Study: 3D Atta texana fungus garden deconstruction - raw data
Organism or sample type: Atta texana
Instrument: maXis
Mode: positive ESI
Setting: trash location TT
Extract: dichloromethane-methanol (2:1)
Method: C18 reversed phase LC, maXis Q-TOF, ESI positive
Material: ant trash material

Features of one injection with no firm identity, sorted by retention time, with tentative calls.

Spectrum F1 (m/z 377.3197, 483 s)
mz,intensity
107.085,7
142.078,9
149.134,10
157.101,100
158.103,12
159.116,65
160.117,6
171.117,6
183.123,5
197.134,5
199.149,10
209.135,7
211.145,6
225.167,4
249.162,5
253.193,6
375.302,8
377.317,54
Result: Low-mass fragments fit 171.117 C13H15+, 157.101 C12H13+. No confident formula. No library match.

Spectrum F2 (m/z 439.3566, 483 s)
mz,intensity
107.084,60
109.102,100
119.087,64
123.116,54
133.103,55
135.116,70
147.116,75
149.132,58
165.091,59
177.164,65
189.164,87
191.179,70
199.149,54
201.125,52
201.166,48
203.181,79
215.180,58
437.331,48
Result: Composition C30H47O2+; not identified further.

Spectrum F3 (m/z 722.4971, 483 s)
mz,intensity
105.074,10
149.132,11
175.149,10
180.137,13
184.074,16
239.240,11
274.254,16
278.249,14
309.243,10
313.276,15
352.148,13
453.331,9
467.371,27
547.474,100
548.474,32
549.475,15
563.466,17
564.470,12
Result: Low-mass fragments fit 149.132 C11H17+. No confident formula. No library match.

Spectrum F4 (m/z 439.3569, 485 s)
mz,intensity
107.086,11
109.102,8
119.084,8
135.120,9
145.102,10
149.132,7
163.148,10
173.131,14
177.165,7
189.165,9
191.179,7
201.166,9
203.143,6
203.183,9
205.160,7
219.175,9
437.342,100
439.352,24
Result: Composition C30H47O2+; not identified further.

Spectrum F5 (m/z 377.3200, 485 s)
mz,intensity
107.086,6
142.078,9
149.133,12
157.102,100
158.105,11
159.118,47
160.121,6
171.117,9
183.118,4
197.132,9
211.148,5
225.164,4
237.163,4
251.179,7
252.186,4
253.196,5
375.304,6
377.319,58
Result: Best ion formula, uncertain: C28H41+.
Peak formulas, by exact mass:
- m/z 377.319 C28H41+ (precursor)
- m/z 253.196 C19H25+ (C9H16 lost)
- m/z 251.179 C19H23+ (C9H18 lost)
- m/z 237.163 C18H21+ (C10H20 lost)
- m/z 211.148 C16H19+ (C12H22 lost)
- m/z 197.132 C15H17+ (C13H24 lost)
- m/z 171.117 C13H15+
- m/z 159.118 C12H15+
- m/z 157.102 C12H13+
- m/z 149.133 C11H17+
- m/z 107.086 C8H11+

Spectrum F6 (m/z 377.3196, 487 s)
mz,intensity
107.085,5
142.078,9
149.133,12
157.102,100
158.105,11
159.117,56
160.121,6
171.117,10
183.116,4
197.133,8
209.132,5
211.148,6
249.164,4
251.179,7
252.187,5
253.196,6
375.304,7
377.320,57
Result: Best ion formula, uncertain: C28H41+.
Peak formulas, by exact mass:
- m/z 377.320 C28H41+ (precursor)
- m/z 253.196 C19H25+ (C9H16 lost)
- m/z 251.179 C19H23+ (C9H18 lost)
- m/z 249.164 C19H21+ (C9H20 lost)
- m/z 211.148 C16H19+ (C12H22 lost)
- m/z 209.132 C16H17+ (C12H24 lost)
- m/z 197.133 C15H17+ (C13H24 lost)
- m/z 183.116 C14H15+ (C14H26 lost)
- m/z 171.117 C13H15+
- m/z 159.117 C12H15+
- m/z 157.102 C12H13+
- m/z 149.133 C11H17+
- m/z 107.085 C8H11+

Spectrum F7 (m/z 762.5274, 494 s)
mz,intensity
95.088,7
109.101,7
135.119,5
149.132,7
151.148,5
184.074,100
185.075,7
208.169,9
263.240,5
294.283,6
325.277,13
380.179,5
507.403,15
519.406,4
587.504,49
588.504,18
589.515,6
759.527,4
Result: Tentatively the lipid PS 34:1 (C40H76NO10P, [M+H]+).
Peak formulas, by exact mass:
- m/z 587.504 C38H67O4+ (C2H10NO6P lost)
- m/z 519.406 C32H55O5+
- m/z 507.403 C31H55O5+
- m/z 325.277 C23H35N+•
- m/z 208.169 C13H22NO+
- m/z 184.074 C5H15NO4P+
- m/z 151.148 C11H19+
- m/z 149.132 C11H17+
- m/z 109.101 C8H13+

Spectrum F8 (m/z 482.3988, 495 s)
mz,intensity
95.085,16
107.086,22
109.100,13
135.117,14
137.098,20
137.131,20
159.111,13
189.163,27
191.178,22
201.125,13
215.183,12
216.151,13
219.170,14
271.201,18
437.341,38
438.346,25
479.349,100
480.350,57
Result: Best ion formula, uncertain: C32H52NO2+. Another ion of the same compound would help confirm this.
